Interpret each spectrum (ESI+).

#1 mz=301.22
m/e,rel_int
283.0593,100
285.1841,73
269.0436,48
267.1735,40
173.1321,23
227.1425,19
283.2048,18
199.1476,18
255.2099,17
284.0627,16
Unknown. Retention 3204 s.

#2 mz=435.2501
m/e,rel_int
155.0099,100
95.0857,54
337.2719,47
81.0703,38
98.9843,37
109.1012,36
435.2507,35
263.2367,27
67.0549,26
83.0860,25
Low-mass fragments fit 109.1012 C8H13+, 95.0857 C7H11+. Retention 3204 s.

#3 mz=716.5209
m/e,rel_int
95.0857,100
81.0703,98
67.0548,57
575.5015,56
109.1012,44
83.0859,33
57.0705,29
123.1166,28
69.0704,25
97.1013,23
Low-mass fragments fit 123.1166 C9H15+, 109.1012 C8H13+, 97.1013 C7H13+, 95.0857 C7H11+. Retention 3205 s.

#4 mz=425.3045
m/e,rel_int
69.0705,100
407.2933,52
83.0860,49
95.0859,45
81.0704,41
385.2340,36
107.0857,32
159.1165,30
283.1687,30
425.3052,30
Low-mass fragments fit 159.1165 C12H15+, 107.0857 C8H11+. Retention 3206 s.

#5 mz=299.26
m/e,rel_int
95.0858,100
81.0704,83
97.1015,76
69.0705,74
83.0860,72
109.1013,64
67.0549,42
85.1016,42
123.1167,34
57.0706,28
Low-mass fragments fit 109.1013 C8H13+, 97.1015 C7H13+, 95.0858 C7H11+. Retention 3206 s.

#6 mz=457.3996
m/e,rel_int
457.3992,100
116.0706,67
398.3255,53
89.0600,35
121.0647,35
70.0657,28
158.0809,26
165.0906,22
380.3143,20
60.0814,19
Low-mass fragments fit 158.0809 C7H12NO3+, 121.0647 C8H9O+, 116.0706 C5H10NO2+, 89.0600 C4H9O2+. Retention 3206 s.

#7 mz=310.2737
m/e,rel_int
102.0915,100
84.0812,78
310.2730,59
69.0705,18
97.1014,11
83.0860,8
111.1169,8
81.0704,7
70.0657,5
Low-mass fragments fit 111.1169 C8H15+, 102.0915 C5H12NO+, 97.1014 C7H13+. Retention 3207 s.

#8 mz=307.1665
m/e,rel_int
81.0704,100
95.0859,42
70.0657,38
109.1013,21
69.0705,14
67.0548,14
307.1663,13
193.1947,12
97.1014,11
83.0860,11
Low-mass fragments fit 109.1013 C8H13+, 97.1014 C7H13+, 95.0859 C7H11+. Retention 3207 s.

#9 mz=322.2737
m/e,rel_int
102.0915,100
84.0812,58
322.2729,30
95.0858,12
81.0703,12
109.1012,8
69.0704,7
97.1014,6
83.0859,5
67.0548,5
Low-mass fragments fit 109.1012 C8H13+, 102.0915 C5H12NO+, 97.1014 C7H13+, 95.0858 C7H11+. Retention 3209 s.

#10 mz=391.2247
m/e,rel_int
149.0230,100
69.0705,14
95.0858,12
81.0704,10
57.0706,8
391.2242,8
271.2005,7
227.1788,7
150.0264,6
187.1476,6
Low-mass fragments fit 95.0858 C7H11+. Retention 3210 s.

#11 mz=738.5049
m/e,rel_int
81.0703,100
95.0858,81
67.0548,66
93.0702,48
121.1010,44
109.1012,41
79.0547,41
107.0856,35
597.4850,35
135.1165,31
Low-mass fragments fit 135.1165 C10H15+, 109.1012 C8H13+, 107.0856 C8H11+, 95.0858 C7H11+, 93.0702 C7H9+. Retention 3211 s.

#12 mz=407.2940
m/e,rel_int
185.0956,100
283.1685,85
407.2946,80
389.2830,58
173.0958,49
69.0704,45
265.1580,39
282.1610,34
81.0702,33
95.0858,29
Low-mass fragments fit 95.0858 C7H11+, 81.0702 C6H9+. Retention 3212 s.

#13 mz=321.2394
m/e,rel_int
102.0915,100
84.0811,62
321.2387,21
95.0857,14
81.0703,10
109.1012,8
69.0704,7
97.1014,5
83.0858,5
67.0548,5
Low-mass fragments fit 109.1012 C8H13+, 102.0915 C5H12NO+, 95.0857 C7H11+. Retention 3213 s.

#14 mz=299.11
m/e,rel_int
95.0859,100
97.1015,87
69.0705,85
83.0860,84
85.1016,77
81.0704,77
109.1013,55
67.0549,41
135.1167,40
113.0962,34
Low-mass fragments fit 135.1167 C10H15+, 113.0962 C7H13O+, 109.1013 C8H13+, 97.1015 C7H13+, 95.0859 C7H11+. Retention 3213 s.

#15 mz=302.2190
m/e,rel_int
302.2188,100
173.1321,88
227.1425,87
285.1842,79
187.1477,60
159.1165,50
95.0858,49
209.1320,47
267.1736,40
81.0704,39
Low-mass fragments fit 95.0858 C7H11+. Retention 3215 s.

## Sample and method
Organism: Aspergillus wentii
Mass spectrometer: Q Exactive
Data set: FAC-MS A terreus
Keywords: FAC-MS
MassIVE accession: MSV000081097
